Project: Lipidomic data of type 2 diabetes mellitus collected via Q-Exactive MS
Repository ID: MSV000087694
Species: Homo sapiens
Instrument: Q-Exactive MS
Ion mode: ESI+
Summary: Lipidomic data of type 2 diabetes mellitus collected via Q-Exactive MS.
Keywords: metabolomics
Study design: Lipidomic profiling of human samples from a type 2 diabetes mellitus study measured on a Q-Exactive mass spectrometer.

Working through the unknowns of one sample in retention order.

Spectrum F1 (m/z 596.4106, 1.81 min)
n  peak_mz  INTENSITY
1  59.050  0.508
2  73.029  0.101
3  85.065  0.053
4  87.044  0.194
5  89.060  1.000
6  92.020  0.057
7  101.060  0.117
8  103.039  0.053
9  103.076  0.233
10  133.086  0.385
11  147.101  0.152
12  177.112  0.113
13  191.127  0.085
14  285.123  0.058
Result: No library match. No formula scored well. Fragments with one fitting formula: 133.086 C6H13O3+, 103.076 C5H11O2+, 103.039 C4H7O3+, 101.060 C5H9O2+, 89.060 C4H9O2+, 87.044 C4H7O2+, 85.065 C5H9O+, 73.029 C3H5O2+.

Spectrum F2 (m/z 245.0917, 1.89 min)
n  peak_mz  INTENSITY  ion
1  99.044  0.047  C5H7O2+
2  107.086  0.044
3  121.101  0.043
4  123.081  0.043
5  130.065  0.045  C9H8N+
6  142.086  0.050
7  146.092  0.050
8  157.075  0.040  C10H9N2+ (loss of C3H4O3)
9  160.075  0.042  C10H10NO+ (loss of C3H3NO2)
10  170.060  0.055  C11H8NO+ (loss of C2H5NO2)
11  185.071  1.000  C11H9N2O+ (loss of C2H4O2)
12  217.097  0.681  C12H13N2O2+ (loss of CO)
13  226.180  0.142
14  245.092  0.171  C13H13N2O3+ precursor
Result: Ion C13H13N2O3+, likely [M+H]+ of C13H12N2O3; structure open.

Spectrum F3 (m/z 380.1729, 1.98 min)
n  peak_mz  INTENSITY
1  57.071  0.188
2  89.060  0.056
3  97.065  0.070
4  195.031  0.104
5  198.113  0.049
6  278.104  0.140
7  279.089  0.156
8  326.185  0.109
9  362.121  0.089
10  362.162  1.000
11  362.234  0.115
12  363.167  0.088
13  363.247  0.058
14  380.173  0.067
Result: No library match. No formula scored well. Fragments with one fitting formula: 97.065 C6H9O+, 89.060 C4H9O2+.

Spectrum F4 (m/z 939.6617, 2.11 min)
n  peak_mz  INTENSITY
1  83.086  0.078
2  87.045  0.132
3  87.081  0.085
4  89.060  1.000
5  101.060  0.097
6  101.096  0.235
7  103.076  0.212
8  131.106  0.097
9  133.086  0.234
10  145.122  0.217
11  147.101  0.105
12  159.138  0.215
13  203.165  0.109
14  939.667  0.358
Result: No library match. No formula scored well. Fragments with one fitting formula: 131.106 C7H15O2+, 103.076 C5H11O2+, 101.096 C6H13O+, 101.060 C5H9O2+, 89.060 C4H9O2+, 87.081 C5H11O+, 87.045 C4H7O2+, 83.086 C6H11+.

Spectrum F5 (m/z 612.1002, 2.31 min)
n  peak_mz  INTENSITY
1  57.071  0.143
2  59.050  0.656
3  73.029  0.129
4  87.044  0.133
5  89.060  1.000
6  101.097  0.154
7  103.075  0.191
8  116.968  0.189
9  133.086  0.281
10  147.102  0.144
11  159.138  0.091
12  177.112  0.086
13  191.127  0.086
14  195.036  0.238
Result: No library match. No formula scored well. Fragments with one fitting formula: 159.138 C9H19O2+, 147.102 C7H15O3+, 133.086 C6H13O3+, 103.075 C5H11O2+, 101.097 C6H13O+, 89.060 C4H9O2+, 87.044 C4H7O2+, 73.029 C3H5O2+, 57.071 C4H9+.

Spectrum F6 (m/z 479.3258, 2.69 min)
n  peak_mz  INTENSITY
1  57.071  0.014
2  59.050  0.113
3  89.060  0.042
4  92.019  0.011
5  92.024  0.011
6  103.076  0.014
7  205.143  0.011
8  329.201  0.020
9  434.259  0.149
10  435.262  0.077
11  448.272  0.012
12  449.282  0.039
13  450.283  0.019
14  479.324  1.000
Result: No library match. No formula scored well. Fragments with one fitting formula: 103.076 C5H11O2+, 92.024 C4H2N3+, 89.060 C4H9O2+.

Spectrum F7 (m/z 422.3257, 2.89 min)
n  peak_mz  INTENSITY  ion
1  57.071  0.068  C4H9+
2  60.081  0.099  C3H10N+
3  67.055  0.071  C5H7+
4  73.029  0.077  C3H5O2+
5  81.070  0.096  C6H9+
6  85.029  1.000  C4H5O2+
7  89.060  0.095
8  95.086  0.211  C7H11+
9  109.101  0.060  C8H13+
10  184.073  0.230  C9H12O4+•
11  195.123  0.057
12  376.257  0.626
13  377.262  0.295
14  422.326  0.953  C25H44NO4+ precursor
Result: Ion formula C25H44NO4+; adduct and structure open. This scan alone may not settle the call.

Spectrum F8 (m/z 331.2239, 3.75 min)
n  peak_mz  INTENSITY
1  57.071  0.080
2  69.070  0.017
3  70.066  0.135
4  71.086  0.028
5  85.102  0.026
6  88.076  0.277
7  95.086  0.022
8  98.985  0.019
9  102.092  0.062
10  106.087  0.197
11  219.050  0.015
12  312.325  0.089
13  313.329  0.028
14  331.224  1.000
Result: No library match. No formula scored well. Fragments with one fitting formula: 106.087 C4H12NO2+, 102.092 C5H12NO+, 95.086 C7H11+, 88.076 C4H10NO+, 85.102 C6H13+, 71.086 C5H11+, 69.070 C5H9+, 57.071 C4H9+.

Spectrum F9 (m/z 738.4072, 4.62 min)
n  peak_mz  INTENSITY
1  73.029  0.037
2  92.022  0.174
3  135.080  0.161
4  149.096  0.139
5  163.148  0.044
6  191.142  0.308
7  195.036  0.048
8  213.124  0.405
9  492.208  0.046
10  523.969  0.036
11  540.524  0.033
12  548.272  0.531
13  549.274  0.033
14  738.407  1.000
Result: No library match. No formula scored well. Fragments with one fitting formula: 135.080 C9H11O+, 73.029 C3H5O2+.

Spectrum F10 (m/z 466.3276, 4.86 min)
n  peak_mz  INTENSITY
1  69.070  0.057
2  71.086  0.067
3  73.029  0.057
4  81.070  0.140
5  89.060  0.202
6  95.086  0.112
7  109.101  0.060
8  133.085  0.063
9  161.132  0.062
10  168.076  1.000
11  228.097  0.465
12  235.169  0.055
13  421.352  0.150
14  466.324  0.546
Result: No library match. No formula scored well. Fragments with one fitting formula: 161.132 C12H17+, 109.101 C8H13+, 95.086 C7H11+, 89.060 C4H9O2+, 81.070 C6H9+, 73.029 C3H5O2+, 71.086 C5H11+, 69.070 C5H9+.

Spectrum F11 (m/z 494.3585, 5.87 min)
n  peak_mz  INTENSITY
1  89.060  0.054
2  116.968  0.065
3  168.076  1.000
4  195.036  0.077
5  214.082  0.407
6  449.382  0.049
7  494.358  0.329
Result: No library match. No formula scored well. Fragments with one fitting formula: 168.076 C7H10N3O2+, 89.060 C4H9O2+.

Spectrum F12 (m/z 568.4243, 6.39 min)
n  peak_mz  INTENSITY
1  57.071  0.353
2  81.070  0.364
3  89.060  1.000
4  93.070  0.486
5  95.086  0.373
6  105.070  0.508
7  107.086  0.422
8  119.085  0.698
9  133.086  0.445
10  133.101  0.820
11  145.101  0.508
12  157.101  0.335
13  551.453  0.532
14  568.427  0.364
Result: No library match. No formula scored well. Fragments with one fitting formula: 145.101 C11H13+, 133.101 C10H13+, 133.086 C6H13O3+, 119.085 C9H11+, 107.086 C8H11+, 105.070 C8H9+, 95.086 C7H11+, 93.070 C7H9+, 89.060 C4H9O2+, 81.070 C6H9+.

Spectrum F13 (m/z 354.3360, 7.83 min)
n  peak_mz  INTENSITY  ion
1  57.071  0.056  C4H9+
2  59.050  0.203  C3H7O+
3  84.045  0.072  C4H6NO+
4  87.044  0.086  C4H7O2+
5  98.060  0.086  C5H8NO+
6  103.076  1.000  C5H11O2+
7  163.132  0.033
8  175.133  0.048
9  269.303  0.050
10  336.325  0.039
11  354.335  0.415  C22H44NO2+ precursor
Result: Best ion formula, uncertain: C22H44NO2+.

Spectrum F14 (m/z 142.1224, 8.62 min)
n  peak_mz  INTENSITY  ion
1  57.071  0.047  C4H9+ (loss of C4H7NO)
2  58.066  0.299  C3H8N+ (loss of C5H8O)
3  60.045  0.031
4  67.055  0.031
5  71.061  0.063
6  83.086  0.107  C6H11+ (loss of C2H5NO)
7  84.081  1.000  C5H10N+ (loss of C3H6O)
8  100.112  0.059  C6H14N+ (loss of C2H2O)
9  142.122  0.645  C8H16NO+ precursor
Result: Ion C8H16NO+, likely [M+H]+ of C8H15NO; structure open.

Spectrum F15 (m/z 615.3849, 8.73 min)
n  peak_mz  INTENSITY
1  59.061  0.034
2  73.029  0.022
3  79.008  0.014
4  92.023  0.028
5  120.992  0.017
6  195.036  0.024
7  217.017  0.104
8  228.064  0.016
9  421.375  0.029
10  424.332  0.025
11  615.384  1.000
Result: Ion formula C34H56NaO8+; adduct and structure open. This ion alone may not settle the call.
